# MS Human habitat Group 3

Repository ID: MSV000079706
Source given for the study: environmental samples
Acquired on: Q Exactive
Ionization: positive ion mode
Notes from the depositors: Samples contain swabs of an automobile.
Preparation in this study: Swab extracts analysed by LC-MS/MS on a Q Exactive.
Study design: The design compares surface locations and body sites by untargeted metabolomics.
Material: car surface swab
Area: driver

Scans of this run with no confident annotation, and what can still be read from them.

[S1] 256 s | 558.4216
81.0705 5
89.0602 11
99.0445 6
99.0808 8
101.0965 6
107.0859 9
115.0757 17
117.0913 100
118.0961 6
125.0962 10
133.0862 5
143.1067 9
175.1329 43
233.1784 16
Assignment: [M+NH4]+ of C27H56O10, probably PPG (9), CC(O)COC(C)COC(C)COC(C)COC(C)COC(C)COC(C)COC(C)COC(C)CO.
Peak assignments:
  81.0705 C6H9+
  89.0602 C4H9O2+
  99.0445 C5H7O2+
  99.0808 C6H11O+
  101.0965 C6H13O+
  107.0859 C8H11+
  115.0757 C6H11O2+
  117.0913 C6H13O2+
  133.0862 C6H13O3+
  143.1067 C8H15O2+
  175.1329 C9H19O3+
  233.1784 C15H23NO+•
Possible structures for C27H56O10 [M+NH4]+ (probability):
  PPG (9), CC(O)COC(C)COC(C)COC(C)COC(C)COC(C)COC(C)COC(C)COC(C)CO, p=0.82
  none of these, p=0.18

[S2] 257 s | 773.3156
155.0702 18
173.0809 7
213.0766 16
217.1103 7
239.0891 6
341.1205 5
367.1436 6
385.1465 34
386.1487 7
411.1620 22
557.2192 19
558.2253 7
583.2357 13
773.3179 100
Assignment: Ion formula probably C34H54NaO18+.
Peak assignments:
  155.0702 C8H11O3+
  173.0809 C8H13O4+
  213.0766 C10H13O5+
  239.0891 C10H16NaO5+
  341.1205 C14H22NaO8+
  385.1465 C16H26NaO9+
  411.1620 C18H28NaO9+
  557.2192 C24H38NaO13+
  583.2357 C26H40NaO13+
  773.3179 precursor
Possible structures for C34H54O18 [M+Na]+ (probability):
  O=C(CCCCC(=O)OCCOC(=O)CCCCC(=O)OCCOC(=O)CCCCC(=O)OCCOC(=O)CCCCC(=O)OCCO)OCCO (in silico), p=0.10
  none of these, p=0.90

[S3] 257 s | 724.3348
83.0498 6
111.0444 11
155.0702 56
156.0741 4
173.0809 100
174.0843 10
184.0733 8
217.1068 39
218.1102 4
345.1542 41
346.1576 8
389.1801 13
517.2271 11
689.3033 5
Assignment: Ion C32H54NO17+, likely [M+NH4]+ of C32H50O17; structure open. Class: Carboxylic acids and derivatives.
Peak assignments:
  83.0498 C5H7O+
  111.0444 C6H7O2+
  155.0702 C8H11O3+
  173.0809 C8H13O4+
  217.1068 C10H17O5+
  345.1542 C16H25O8+
  389.1801 C18H29O9+
  517.2271 C24H37O12+
  689.3033 C32H49O16+

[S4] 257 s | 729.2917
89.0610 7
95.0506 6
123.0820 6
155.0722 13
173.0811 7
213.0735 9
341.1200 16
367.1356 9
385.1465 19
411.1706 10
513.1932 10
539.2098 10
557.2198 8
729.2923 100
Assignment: Ion C32H50NaO17+, likely [M+Na]+ of C32H50O17; structure open.

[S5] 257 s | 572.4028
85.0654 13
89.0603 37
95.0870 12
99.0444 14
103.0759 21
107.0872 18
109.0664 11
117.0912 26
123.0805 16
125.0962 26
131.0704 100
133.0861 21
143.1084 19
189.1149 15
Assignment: Ion formula probably C27H58NO11+. A better scan would help confirm this.
Peak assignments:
  85.0654 C5H9O+
  89.0603 C4H9O2+
  99.0444 C5H7O2+
  103.0759 C5H11O2+
  117.0912 C6H13O2+
  131.0704 C6H11O3+
  133.0861 C6H13O3+
  189.1149 C12H15NO+•

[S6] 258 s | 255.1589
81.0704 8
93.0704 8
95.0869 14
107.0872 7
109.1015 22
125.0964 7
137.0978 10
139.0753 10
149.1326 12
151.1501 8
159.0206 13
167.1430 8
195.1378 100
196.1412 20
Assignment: Ion C14H23O4+, likely [M+H]+ of C14H22O4; structure open.
Peak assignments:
  81.0704 C6H9+
  93.0704 C7H9+
  109.1015 C8H13+
  139.0753 C8H11O2+
  149.1326 C11H17+
  167.1430 C11H19O+
  195.1378 C12H19O2+

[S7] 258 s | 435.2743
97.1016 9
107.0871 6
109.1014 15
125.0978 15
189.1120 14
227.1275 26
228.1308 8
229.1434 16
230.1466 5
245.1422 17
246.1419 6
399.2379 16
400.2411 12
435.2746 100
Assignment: Small ions: 109.1014 C8H13+, 97.1016 C7H13+.

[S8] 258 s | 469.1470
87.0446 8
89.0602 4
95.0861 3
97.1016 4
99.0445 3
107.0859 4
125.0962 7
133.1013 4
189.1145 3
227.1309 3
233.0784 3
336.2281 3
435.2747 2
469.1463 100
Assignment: Ion formula probably C23H26NaO9+.
Peak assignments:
  87.0446 C4H7O2+
  89.0602 C4H9O2+
  95.0861 C7H11+
  97.1016 C7H13+
  99.0445 C5H7O2+
  107.0859 C8H11+
  133.1013 C10H13+
  233.0784 C11H14NaO4+
  469.1463 precursor

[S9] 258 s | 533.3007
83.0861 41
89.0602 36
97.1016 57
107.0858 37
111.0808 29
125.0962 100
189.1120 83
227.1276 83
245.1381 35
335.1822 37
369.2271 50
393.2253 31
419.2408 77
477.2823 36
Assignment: Small ions: 111.0808 C7H11O+, 107.0858 C8H11+, 97.1016 C7H13+, 89.0602 C4H9O2+, 83.0861 C6H11+. Possible markers: 89.0602 (polyethylene glycol unit).

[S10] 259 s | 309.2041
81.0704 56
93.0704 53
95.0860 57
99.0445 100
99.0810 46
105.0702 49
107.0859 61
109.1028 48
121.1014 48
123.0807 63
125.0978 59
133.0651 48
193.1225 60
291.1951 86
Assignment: Mass differences fit H2O to 291.1951. Small ions: 107.0859 C8H11+, 105.0702 C8H9+, 99.0810 C6H11O+, 99.0445 C5H7O2+, 95.0860 C7H11+, 93.0704 C7H9+, 81.0704 C6H9+.

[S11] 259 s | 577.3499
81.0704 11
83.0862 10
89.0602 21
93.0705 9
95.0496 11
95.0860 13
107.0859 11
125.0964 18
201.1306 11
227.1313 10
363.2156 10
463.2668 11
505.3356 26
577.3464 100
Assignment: Small ions: 107.0859 C8H11+, 95.0860 C7H11+, 95.0496 C6H7O+, 93.0705 C7H9+, 89.0602 C4H9O2+, 83.0862 C6H11+, 81.0704 C6H9+. Possible markers: 89.0602 (polyethylene glycol unit).

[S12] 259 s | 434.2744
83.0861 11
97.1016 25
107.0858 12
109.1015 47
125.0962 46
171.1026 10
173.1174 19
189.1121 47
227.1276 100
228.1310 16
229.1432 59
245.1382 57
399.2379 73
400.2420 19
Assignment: Ion C21H40NO8+, likely [M+NH4]+ of C21H36O8; structure open.
Peak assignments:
  83.0861 C6H11+
  97.1016 C7H13+
  107.0858 C8H11+
  109.1015 C8H13+
  171.1026 C9H15O3+
  173.1174 C9H17O3+
  189.1121 C9H17O4+
  227.1276 C12H19O4+
  229.1432 C12H21O4+
  245.1382 C12H21O5+
  399.2379 C21H35O7+

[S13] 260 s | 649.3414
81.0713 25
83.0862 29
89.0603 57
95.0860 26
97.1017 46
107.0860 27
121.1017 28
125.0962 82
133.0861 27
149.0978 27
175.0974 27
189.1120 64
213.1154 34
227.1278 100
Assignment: Small ions: 133.0861 C6H13O3+, 107.0860 C8H11+, 97.1017 C7H13+, 95.0860 C7H11+, 89.0603 C4H9O2+, 83.0862 C6H11+. Possible markers: 133.0861 (polyethylene glycol unit), 89.0603 (polyethylene glycol unit).

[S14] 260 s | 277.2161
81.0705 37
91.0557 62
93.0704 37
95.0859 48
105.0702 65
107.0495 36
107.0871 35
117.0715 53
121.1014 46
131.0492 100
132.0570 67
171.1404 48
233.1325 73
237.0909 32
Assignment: Small ions: 107.0495 C7H7O+, 105.0702 C8H9+, 95.0859 C7H11+, 93.0704 C7H9+, 81.0705 C6H9+.

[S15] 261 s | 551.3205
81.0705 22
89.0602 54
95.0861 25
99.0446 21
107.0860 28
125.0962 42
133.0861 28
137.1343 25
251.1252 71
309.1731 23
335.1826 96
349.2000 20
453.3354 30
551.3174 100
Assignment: Small ions: 133.0861 C6H13O3+, 107.0860 C8H11+, 99.0446 C5H7O2+, 95.0861 C7H11+, 89.0602 C4H9O2+, 81.0705 C6H9+. Possible markers: 133.0861 (polyethylene glycol unit), 89.0602 (polyethylene glycol unit).

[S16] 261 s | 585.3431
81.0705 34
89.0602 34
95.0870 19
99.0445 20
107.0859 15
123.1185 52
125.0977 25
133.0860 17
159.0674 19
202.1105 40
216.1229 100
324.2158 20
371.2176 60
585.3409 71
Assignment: Small ions: 133.0860 C6H13O3+, 107.0859 C8H11+, 99.0445 C5H7O2+, 89.0602 C4H9O2+, 81.0705 C6H9+. Possible markers: 133.0860 (polyethylene glycol unit), 89.0602 (polyethylene glycol unit).

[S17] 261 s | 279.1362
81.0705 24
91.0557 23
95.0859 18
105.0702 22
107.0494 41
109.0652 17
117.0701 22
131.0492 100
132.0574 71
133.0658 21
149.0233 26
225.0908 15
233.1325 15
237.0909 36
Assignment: Ranked ion formulas (unconfirmed): C11H23N2O4S+ (score 0.12, explains 83%). Mass differences fit C3H6 to 237.0909. Small ions: 117.0701 C9H9+, 109.0652 C7H9O+, 107.0494 C7H7O+, 105.0702 C8H9+, 95.0859 C7H11+, 81.0705 C6H9+.

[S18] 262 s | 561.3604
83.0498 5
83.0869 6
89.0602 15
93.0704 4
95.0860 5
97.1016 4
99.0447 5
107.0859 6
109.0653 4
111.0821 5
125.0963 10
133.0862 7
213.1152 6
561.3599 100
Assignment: Ion formula probably C27H54NaO10+. This ion alone may not settle the call.

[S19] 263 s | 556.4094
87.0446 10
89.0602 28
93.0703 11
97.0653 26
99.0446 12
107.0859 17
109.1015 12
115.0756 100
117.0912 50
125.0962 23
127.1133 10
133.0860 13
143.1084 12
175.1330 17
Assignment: Small ions: 133.0860 C6H13O3+, 117.0912 C6H13O2+, 115.0756 C6H11O2+, 109.1015 C8H13+, 107.0859 C8H11+, 99.0446 C5H7O2+, 97.0653 C6H9O+, 93.0703 C7H9+, 89.0602 C4H9O2+, 87.0446 C4H7O2+. Possible markers: 89.0602 (polyethylene glycol unit).

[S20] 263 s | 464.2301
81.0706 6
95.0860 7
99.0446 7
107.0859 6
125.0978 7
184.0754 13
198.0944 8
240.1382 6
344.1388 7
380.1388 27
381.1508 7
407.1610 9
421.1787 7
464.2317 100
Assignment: Ranked ion formulas (unconfirmed): C21H38NO8S+ (score 0.11, explains 81%). Small ions: 107.0859 C8H11+, 99.0446 C5H7O2+, 95.0860 C7H11+, 81.0706 C6H9+.

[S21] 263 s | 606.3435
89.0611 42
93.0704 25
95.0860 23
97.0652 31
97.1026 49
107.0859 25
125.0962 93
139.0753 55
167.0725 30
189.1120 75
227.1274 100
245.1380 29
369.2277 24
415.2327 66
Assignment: Small ions: 107.0859 C8H11+, 97.0652 C6H9O+, 95.0860 C7H11+, 93.0704 C7H9+.

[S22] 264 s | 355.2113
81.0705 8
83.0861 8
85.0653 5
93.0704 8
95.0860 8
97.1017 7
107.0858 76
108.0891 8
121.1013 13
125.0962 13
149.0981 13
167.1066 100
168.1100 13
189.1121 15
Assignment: Ion C19H31O6+, likely [M+H]+ of C19H30O6; structure open.
Peak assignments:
  81.0705 C6H9+
  83.0861 C6H11+
  85.0653 C5H9O+
  93.0704 C7H9+
  95.0860 C7H11+
  97.1017 C7H13+
  107.0858 C8H11+
  167.1066 C10H15O2+
  189.1121 C9H17O4+

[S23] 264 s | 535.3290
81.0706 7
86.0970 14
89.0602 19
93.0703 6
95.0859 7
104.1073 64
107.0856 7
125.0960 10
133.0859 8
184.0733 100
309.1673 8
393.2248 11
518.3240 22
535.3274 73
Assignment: Small ions: 133.0859 C6H13O3+, 107.0856 C8H11+, 104.1073 C5H14NO+, 95.0859 C7H11+, 93.0703 C7H9+, 89.0602 C4H9O2+, 86.0970 C5H12N+, 81.0706 C6H9+. Possible markers: 104.1073 (choline), 89.0602 (polyethylene glycol unit).

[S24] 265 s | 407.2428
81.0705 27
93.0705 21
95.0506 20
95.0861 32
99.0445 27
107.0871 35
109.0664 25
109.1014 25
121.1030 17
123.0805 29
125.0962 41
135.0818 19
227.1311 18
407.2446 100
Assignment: The ion is C23H35O6+. A better scan would help confirm this.

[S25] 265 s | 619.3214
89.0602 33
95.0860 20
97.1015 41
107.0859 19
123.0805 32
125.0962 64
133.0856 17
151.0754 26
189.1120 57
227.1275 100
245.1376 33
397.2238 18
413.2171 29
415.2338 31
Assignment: Ranked ion formulas (unconfirmed): C32H47N2O10+ (score 0.18, explains 93%). Small ions: 107.0859 C8H11+, 97.1015 C7H13+, 95.0860 C7H11+, 89.0602 C4H9O2+. Possible markers: 89.0602 (polyethylene glycol unit).

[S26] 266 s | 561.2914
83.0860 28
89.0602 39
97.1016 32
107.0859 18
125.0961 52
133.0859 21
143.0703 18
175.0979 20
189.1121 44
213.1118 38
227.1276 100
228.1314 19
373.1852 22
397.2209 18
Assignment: Ion formula probably C27H45O12+.
Peak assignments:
  83.0860 C6H11+
  89.0602 C4H9O2+
  97.1016 C7H13+
  107.0859 C8H11+
  133.0859 C6H13O3+
  143.0703 C7H11O3+
  189.1121 C9H17O4+
  213.1118 C11H17O4+
  227.1276 C12H19O4+
  373.1852 C18H29O8+
  397.2209 C21H33O7+

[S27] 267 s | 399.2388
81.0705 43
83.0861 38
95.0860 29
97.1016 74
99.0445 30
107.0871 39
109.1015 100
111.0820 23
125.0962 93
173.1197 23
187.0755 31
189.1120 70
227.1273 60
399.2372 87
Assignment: Ion C21H35O7+, likely [M+H]+ of C21H34O7; structure open.
Peak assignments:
  81.0705 C6H9+
  83.0861 C6H11+
  95.0860 C7H11+
  97.1016 C7H13+
  99.0445 C5H7O2+
  109.1015 C8H13+
  187.0755 C12H11O2+
  189.1120 C9H17O4+
  227.1273 C12H19O4+
  399.2372 precursor

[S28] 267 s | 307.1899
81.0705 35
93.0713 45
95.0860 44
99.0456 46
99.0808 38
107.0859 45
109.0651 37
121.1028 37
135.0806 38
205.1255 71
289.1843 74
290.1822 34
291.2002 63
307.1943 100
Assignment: Small ions: 109.0651 C7H9O+, 107.0859 C8H11+, 99.0808 C6H11O+, 95.0860 C7H11+, 81.0705 C6H9+.

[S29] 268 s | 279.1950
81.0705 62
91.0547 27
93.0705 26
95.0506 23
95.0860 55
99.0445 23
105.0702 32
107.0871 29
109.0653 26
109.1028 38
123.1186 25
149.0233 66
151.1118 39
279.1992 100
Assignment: Ranked ion formulas (unconfirmed): C17H27O3+ (score 0.61, explains 60%). Assuming C17H27O3+: fragment formulas: 151.1118 C10H15O+, 109.0653 C7H9O+, 105.0702 C8H9+, 99.0445 C5H7O2+, 95.0860 C7H11+, 93.0705 C7H9+, 91.0547 C7H7+, 81.0705 C6H9+.
